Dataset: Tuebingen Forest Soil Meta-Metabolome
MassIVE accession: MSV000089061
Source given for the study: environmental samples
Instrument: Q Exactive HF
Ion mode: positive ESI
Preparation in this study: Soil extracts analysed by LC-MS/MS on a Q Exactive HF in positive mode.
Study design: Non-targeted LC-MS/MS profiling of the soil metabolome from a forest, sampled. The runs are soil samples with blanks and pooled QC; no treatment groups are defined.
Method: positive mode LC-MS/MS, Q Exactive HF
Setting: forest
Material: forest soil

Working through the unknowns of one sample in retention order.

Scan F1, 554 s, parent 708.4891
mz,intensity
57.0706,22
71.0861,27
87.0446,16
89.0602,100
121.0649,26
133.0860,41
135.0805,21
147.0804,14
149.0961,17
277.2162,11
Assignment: Likely Octoxynol-11, CC(C)(C)CC(C)(C)c1ccc(OCCOCCOCCOCCOCCOCCOCCOCCOCCOCCOCCO)cc1 (C36H66O12, [M+NH4]+). Class: Benzene and substituted derivatives. Confidence 0.72.
Ranked candidates for C36H66O12 [M+NH4]+: Octoxynol-11, CC(C)(C)CC(C)(C)c1ccc(OCCOCCOCCOCCOCCOCCOCCOCCOCCOCCOCCO)cc1: 72%; CCCCCCCCc1ccc(OCCOCCOCCOCCOCCOCCOCCOCCOCCOCCOCCO)cc1: 3%; something else: 25%

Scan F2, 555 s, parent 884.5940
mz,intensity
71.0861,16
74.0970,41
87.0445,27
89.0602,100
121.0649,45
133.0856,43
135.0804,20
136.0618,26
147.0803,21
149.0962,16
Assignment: Small ions: 147.0803 C10H11O+, 121.0649 C8H9O+, 89.0602 C4H9O2+, 87.0445 C4H7O2+, 74.0970 C4H12N+. Possible markers: 89.0602 (polyethylene glycol unit).

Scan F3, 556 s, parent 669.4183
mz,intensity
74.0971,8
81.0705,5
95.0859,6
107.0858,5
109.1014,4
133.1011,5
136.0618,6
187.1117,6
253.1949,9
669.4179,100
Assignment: Likely formula C34H62O11 ([M+Na]+, ion C34H62NaO11+). Another ion of the same compound would help confirm this. Confidence 0.89.

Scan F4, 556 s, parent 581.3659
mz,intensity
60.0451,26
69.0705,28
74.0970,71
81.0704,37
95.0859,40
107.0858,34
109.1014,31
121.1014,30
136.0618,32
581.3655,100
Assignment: Ion formula C30H54NaO9+; adduct and structure open. Another ion of the same compound would help confirm this. Confidence 0.96.

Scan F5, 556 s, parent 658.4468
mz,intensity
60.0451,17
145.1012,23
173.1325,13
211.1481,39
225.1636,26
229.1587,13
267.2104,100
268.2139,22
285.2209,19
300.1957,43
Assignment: Formula candidates: C42H60NO5+ (82% of fragment height).

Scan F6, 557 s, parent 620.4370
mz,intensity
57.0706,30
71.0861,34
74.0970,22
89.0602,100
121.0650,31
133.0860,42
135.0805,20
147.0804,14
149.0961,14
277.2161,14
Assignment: Ion formula probably C32H62NO10+. This scan alone may not settle the call. Confidence 0.87.

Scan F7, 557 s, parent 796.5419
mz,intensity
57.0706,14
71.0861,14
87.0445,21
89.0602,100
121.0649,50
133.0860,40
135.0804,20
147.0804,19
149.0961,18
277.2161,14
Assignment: [M+NH4]+ of C40H74O14; a weak lead is Triton X-100.13, CC(C)(C)CC(C)(C)c1ccc(OCCOCCOCCOCCOCCOCCOCCOCCOCCOCCOCCOCCOCCO)cc1 or something close to it. Confidence 0.51.
Ranked candidates for C40H74O14 [M+NH4]+: Triton X-100.13, CC(C)(C)CC(C)(C)c1ccc(OCCOCCOCCOCCOCCOCCOCCOCCOCCOCCOCCOCCOCCO)cc1: 33%; CCCCCCCCc1ccc(OCCOCCOCCOCCOCCOCCOCCOCCOCCOCCOCCOCCOCCO)cc1: 17%; something else: 50%

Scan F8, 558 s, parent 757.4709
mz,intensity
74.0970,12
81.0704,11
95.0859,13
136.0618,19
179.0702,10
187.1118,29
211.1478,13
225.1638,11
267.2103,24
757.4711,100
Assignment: Likely CC(C)(C)CC(C)(C)c1ccc(OCCOCCOCCOCCOCCOCCOCCOCCOCCOCCOCCOCCO)cc1 (C38H70O13, [M+Na]+). Class: Benzene and substituted derivatives. Another ion of the same compound would help confirm this. Confidence 0.71.
